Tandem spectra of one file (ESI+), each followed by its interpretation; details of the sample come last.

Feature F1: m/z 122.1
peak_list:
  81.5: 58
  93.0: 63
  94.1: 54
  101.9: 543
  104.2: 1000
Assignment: Tentative composition C8H12N+. The call may need more than this one scan. Retention 14.5 min. Energy setting: 35.

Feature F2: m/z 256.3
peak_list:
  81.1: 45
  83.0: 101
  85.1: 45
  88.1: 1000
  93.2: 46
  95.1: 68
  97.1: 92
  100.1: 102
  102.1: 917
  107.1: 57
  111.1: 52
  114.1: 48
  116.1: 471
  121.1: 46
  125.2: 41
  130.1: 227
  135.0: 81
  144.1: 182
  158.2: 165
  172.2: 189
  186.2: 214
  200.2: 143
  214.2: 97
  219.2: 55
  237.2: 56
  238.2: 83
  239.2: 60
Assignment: Tentative composition C16H34NO+. The call may need more than this one scan. Retention 14.4 min. Energy setting: 35.

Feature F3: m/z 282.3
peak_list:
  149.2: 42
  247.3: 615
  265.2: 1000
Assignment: Tentative composition C18H36NO+. The call may need more than this one scan. Retention 14.7 min. Energy setting: 35.

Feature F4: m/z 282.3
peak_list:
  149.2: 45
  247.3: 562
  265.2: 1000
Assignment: Tentative composition C18H36NO+. The call may need more than this one scan. Retention 14.6 min. Energy setting: 35.

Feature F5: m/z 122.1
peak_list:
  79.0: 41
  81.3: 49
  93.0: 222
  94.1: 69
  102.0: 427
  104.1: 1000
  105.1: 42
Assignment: Tentative composition C8H12N+. The call may need more than this one scan. Retention 14.6 min. Energy setting: 35.

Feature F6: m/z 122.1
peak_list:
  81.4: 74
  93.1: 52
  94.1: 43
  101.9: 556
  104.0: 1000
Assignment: Tentative composition C8H12N+. The call may need more than this one scan. Retention 14.5 min. Energy setting: 35.

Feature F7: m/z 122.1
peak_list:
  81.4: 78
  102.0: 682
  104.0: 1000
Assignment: Tentative composition C8H12N+. The call may need more than this one scan. Retention 14.4 min. Energy setting: 35.

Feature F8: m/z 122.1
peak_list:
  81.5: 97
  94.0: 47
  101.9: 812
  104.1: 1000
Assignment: Tentative composition C8H12N+. The call may need more than this one scan. Retention 14.4 min. Energy setting: 35.

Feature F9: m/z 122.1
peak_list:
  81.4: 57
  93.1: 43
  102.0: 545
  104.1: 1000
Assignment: Tentative composition C8H12N+. The call may need more than this one scan. Retention 14.4 min. Energy setting: 35.

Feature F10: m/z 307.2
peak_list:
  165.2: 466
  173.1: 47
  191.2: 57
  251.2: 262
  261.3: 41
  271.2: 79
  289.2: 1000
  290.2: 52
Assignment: Tentative composition C19H31O3+. The call may need more than this one scan. Retention 14.5 min. Energy setting: 35.

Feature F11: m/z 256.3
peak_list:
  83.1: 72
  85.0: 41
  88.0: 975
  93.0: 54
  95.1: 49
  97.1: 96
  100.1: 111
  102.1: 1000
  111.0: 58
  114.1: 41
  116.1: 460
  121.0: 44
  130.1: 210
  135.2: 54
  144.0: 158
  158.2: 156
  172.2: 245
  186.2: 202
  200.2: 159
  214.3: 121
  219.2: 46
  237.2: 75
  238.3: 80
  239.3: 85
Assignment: Tentative composition C16H34NO+. The call may need more than this one scan. Retention 14.4 min. Energy setting: 35.

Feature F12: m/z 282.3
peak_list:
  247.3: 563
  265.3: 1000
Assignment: Tentative composition C18H36NO+. The call may need more than this one scan. Retention 14.6 min. Energy setting: 35.

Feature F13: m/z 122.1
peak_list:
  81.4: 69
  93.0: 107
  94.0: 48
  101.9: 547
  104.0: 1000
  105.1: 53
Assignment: Tentative composition C8H12N+. The call may need more than this one scan. Retention 14.6 min. Energy setting: 35.

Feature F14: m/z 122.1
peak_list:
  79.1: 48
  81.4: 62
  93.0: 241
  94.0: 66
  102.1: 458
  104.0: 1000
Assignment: Tentative composition C8H12N+. The call may need more than this one scan. Retention 14.6 min. Energy setting: 35.

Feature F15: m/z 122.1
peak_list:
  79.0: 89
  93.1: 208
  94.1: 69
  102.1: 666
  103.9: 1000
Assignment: Tentative composition C8H12N+. The call may need more than this one scan. Retention 14.7 min. Energy setting: 35.
